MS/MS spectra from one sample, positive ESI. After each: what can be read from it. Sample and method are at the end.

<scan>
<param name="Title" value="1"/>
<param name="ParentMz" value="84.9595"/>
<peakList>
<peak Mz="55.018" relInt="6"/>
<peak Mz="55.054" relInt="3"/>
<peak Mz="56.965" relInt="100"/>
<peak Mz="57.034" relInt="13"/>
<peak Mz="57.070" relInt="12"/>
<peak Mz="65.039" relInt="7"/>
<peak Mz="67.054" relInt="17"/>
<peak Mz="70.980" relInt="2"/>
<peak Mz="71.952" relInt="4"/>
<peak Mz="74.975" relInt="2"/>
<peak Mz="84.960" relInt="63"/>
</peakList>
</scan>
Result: Likely inorganic or metal-containing ion. Elutes at 306 s. Energy setting: 60.

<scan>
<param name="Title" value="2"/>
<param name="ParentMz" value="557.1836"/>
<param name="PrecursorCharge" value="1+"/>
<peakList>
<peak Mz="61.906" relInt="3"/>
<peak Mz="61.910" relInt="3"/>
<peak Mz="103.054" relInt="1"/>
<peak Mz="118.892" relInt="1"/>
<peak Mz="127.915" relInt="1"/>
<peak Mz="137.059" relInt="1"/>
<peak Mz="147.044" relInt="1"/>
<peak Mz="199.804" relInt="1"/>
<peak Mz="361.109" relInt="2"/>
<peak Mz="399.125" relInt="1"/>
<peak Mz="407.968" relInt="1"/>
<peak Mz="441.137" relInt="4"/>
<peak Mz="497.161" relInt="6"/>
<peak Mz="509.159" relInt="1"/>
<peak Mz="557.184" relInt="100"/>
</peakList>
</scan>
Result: Tentative composition C23H34NaO14+. Elutes at 306 s. Energy setting: 60.

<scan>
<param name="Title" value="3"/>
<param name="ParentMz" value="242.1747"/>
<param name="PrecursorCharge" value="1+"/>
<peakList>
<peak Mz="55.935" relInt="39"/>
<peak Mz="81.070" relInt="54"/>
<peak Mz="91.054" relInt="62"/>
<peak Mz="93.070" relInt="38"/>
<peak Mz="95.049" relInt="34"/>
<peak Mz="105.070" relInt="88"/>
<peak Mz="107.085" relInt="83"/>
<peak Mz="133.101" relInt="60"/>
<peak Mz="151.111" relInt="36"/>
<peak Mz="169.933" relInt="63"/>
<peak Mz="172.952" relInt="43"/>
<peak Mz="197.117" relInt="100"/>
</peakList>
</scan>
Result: Ion C13H24NO3+, likely [M+NH4]+ of C13H20O3; structure open. Elutes at 314 s. Energy setting: 60.
Fragment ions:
  m/z 81.070 C6H9+
  m/z 91.054 C7H7+
  m/z 93.070 C7H9+
  m/z 95.049 C6H7O+
  m/z 105.070 C8H9+
  m/z 107.085 C8H11+
  m/z 133.101 C10H13+
  m/z 197.117 C11H17O3+ (C2H7N lost)

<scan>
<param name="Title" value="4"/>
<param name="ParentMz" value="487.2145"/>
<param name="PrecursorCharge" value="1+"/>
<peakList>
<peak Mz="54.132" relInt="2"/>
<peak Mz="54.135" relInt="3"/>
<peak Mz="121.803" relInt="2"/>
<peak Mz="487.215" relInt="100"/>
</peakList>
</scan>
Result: The ion is C21H36NaO11+. This scan alone may not settle the call. Elutes at 303 s. Energy setting: 60.

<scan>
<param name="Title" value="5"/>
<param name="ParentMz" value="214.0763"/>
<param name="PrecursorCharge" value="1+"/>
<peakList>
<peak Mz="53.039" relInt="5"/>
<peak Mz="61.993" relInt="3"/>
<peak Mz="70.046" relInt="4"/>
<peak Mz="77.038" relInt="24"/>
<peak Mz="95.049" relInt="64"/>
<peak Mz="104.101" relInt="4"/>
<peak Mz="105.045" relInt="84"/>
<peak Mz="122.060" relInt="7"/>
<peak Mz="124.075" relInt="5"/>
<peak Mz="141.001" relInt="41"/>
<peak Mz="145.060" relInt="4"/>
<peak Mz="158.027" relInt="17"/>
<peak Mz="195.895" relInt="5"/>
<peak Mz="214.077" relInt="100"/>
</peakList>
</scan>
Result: Small ions: 105.045 C6H5N2+, 53.039 C4H5+. No formula scored well. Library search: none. Elutes at 309 s. Energy setting: 60.

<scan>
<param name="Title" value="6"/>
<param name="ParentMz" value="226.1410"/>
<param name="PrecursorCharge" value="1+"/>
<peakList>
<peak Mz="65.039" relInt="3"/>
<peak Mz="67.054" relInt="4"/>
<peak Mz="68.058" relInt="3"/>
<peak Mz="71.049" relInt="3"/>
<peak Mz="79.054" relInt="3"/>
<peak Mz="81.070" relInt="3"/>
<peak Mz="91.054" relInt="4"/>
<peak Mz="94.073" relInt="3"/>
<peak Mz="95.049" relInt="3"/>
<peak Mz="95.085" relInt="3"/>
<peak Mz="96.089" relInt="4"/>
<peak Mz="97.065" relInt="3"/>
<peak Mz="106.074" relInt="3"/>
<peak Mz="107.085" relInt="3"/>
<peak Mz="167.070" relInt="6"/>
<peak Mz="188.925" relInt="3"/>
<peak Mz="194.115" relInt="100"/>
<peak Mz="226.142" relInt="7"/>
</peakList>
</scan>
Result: Losses from the precursor: CH4O to 194.115. Candidate ion formulas, none certain: C10H21NNaO3+ 0.10. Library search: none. Elutes at 305 s. Energy setting: 60.

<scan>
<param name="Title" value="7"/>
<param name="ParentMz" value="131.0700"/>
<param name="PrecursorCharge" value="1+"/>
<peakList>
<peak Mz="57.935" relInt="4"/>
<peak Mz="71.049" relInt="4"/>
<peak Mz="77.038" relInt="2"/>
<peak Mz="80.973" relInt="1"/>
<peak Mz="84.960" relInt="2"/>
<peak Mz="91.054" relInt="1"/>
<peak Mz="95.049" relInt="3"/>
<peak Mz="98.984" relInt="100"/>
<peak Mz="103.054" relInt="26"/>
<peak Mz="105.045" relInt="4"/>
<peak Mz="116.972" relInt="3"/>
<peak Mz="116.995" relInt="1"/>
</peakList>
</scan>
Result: Tentative composition C6H11O3+. Much of the strong signal is not assigned to this ion. The spectrum may be mixed. Elutes at 311 s. Energy setting: 60.

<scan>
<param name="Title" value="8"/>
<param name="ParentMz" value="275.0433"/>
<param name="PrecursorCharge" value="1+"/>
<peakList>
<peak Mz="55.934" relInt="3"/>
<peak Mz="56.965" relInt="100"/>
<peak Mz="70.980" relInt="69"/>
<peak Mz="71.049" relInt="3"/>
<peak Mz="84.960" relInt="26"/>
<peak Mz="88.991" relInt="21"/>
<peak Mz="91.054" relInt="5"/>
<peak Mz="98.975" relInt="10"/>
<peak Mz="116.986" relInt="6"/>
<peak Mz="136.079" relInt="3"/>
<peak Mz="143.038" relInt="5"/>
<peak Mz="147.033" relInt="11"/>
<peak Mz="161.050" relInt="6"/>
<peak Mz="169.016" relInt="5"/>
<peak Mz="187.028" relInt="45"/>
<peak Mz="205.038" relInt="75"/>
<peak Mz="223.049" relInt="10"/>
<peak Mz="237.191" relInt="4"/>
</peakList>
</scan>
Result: Probably not a sample metabolite as such: calcium adduct ion, CaC9H15O7+. Elutes at 311 s. Energy setting: 60.

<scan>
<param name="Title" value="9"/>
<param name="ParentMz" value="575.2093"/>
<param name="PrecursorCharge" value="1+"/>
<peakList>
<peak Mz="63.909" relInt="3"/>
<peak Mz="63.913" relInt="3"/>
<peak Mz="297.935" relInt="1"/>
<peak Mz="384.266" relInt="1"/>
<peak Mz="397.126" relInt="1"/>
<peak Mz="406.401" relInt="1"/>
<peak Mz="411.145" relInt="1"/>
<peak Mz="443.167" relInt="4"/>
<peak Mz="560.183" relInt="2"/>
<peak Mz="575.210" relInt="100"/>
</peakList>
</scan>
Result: [M+Na]+ of C27H36O12; probably Lyoniside, COc1cc(C2c3c(cc(OC)c(O)c3OC)CC(CO)C2COC2OCC(O)C(O)C2O)cc(OC)c1O or a near isomer. Elutes at 316 s. Energy setting: 60.

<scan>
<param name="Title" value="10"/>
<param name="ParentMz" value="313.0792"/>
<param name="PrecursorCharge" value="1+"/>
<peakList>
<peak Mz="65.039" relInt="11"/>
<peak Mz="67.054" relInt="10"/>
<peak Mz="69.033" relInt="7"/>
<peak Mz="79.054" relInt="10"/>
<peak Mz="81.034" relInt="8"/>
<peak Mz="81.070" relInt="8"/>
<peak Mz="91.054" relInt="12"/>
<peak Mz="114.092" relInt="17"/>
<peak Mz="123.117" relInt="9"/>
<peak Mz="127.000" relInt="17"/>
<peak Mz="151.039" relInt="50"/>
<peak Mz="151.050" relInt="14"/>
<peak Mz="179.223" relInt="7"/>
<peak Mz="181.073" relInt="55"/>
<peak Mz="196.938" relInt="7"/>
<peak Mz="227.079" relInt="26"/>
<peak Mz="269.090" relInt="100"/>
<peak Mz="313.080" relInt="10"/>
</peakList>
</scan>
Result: Tentative composition C14H14N2NaO5+. Elutes at 303 s. Energy setting: 60.
Ranked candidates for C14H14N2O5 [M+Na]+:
  Malonyltryptophan, O=C(O)CC(=O)NC(Cc1c[nH]c2ccccc12)C(=O)O: 0.13
  something else: 0.87
Fragment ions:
  m/z 65.039 C5H5+
  m/z 67.054 C5H7+
  m/z 69.033 C4H5O+
  m/z 79.054 C6H7+
  m/z 81.034 C5H5O+
  m/z 81.070 C6H9+
  m/z 91.054 C7H7+
  m/z 127.000 C3H4NaO4+
  m/z 151.039 C8H7O3+
  m/z 151.050 C7H7N2O2+
  m/z 181.073 C10H10N2Na+
  m/z 227.079 C11H12N2NaO2+ (C3H2O3 lost)
  m/z 269.090 C13H14N2NaO3+ (CO2 lost)
  m/z 313.080 precursor

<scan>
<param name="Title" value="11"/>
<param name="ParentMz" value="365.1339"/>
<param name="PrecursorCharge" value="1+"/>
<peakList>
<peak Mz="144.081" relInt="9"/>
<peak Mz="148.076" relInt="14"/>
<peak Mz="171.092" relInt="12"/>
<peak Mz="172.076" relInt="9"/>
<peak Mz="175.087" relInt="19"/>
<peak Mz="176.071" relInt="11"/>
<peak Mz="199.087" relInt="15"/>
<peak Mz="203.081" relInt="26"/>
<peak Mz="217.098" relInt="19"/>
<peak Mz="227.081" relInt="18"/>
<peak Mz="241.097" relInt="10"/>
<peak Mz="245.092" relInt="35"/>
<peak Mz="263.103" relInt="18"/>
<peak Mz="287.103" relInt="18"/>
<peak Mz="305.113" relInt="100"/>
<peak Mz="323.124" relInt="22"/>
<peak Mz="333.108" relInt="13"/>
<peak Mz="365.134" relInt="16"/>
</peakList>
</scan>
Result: Ion C17H21N2O7+, likely [M+H]+ of C17H20N2O7; structure open. Elutes at 312 s. Energy setting: 60.
Fragment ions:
  m/z 144.081 C10H10N+
  m/z 148.076 C9H10NO+
  m/z 171.092 C11H11N2+
  m/z 172.076 C11H10NO+
  m/z 175.087 C10H11N2O+
  m/z 176.071 C10H10NO2+
  m/z 199.087 C12H11N2O+
  m/z 203.081 C11H11N2O2+
  m/z 217.098 C12H13N2O2+
  m/z 227.081 C13H11N2O2+
  m/z 241.097 C14H13N2O2+
  m/z 245.092 C13H13N2O3+
  m/z 263.103 C13H15N2O4+
  m/z 287.103 C15H15N2O4+ (C2H6O3 lost)
  m/z 305.113 C15H17N2O5+ (C2H4O2 lost)
  m/z 323.124 C15H19N2O6+ (C2H2O lost)
  m/z 333.108 C16H17N2O6+ (CH4O lost)
  m/z 365.134 precursor

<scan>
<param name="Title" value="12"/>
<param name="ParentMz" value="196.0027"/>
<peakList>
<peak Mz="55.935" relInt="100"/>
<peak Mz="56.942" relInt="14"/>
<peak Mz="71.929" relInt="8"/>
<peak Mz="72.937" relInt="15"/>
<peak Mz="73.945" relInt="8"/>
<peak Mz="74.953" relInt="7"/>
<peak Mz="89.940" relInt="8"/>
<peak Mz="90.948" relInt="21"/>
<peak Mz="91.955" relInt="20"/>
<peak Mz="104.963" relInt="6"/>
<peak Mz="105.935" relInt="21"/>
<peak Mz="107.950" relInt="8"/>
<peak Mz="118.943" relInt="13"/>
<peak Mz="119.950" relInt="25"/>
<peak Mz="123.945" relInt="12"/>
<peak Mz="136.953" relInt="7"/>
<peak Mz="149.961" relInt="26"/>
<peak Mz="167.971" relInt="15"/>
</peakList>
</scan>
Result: Likely inorganic or metal-containing ion. Elutes at 314 s. Energy setting: 60.

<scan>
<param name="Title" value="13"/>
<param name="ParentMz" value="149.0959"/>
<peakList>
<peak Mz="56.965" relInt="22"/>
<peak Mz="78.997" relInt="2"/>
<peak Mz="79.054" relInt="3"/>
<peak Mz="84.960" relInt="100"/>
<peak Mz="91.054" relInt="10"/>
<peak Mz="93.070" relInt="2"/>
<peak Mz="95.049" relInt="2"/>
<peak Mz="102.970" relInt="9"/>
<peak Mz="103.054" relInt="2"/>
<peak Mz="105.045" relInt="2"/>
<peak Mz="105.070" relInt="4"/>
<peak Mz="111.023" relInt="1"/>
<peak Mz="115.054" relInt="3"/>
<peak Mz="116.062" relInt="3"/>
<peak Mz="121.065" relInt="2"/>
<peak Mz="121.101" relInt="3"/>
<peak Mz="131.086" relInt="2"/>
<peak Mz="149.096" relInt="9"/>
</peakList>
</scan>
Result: The ion is C10H13O+. Much of the strong signal is not assigned to this ion. The spectrum may be mixed. Elutes at 305 s. Energy setting: 60.

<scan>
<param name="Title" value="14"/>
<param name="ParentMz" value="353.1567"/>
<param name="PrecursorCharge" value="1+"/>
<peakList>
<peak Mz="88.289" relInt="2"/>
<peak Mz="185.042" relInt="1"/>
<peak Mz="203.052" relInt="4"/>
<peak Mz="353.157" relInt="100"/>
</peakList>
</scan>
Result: Tentative composition C16H26NaO7+. Elutes at 312 s. Energy setting: 60.
Ranked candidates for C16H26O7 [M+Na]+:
  6-Hydroxy-2-bornanone glucoside, CC1(C)C2CC(=O)C1(C)C(OC1OC(CO)C(O)C(O)C1O)C2: 0.07
  CC1(OC2OC(CO)C(O)C(O)C2O)C(=O)CC2CC1C2(C)C: 0.06
  Iridodial glucoside, CC1=COC(OC2OC(CO)C(O)C(O)C2O)C2C(C)CCC12: 0.05
  CC1(C)C2CC(OC3OC(CO)C(O)C(O)C3O)C1(C)CC2=O: 0.04
  CC(C)C12CC1C(C)(OC1OC(CO)C(O)C(O)C1O)CC2=O: 0.04
  something else: 0.74
Fragment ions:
  m/z 185.042 C6H10NaO5+
  m/z 203.052 C6H12NaO6+
  m/z 353.157 precursor

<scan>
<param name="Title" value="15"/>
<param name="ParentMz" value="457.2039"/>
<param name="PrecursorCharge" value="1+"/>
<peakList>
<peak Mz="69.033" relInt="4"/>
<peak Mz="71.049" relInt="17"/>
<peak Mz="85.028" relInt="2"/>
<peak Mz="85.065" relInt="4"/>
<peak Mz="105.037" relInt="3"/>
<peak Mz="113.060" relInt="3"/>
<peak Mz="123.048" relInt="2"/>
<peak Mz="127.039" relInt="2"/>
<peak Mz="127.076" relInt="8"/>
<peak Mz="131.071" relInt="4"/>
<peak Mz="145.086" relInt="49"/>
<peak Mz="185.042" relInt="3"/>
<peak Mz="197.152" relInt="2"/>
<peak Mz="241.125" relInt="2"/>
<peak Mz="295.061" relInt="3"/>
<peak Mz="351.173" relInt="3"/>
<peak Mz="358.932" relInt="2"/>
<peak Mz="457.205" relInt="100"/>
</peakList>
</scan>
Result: Tentative composition C20H34NaO10+. This ion alone may not settle the call. Elutes at 305 s. Energy setting: 60.
Fragment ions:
  m/z 69.033 C4H5O+
  m/z 71.049 C4H7O+
  m/z 85.028 C4H5O2+
  m/z 85.065 C5H9O+
  m/z 113.060 C6H9O2+
  m/z 127.039 C6H7O3+
  m/z 127.076 C7H11O2+
  m/z 131.071 C6H11O3+
  m/z 145.086 C7H13O3+
  m/z 185.042 C6H10NaO5+
  m/z 197.152 C10H22NaO2+
  m/z 457.205 precursor

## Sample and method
Organism or sample type: Quercus ilex
Instrument: Thermo Q Exactive Orbitrap
Method: positive mode
Time: day 12
Material: leaf
Treatment: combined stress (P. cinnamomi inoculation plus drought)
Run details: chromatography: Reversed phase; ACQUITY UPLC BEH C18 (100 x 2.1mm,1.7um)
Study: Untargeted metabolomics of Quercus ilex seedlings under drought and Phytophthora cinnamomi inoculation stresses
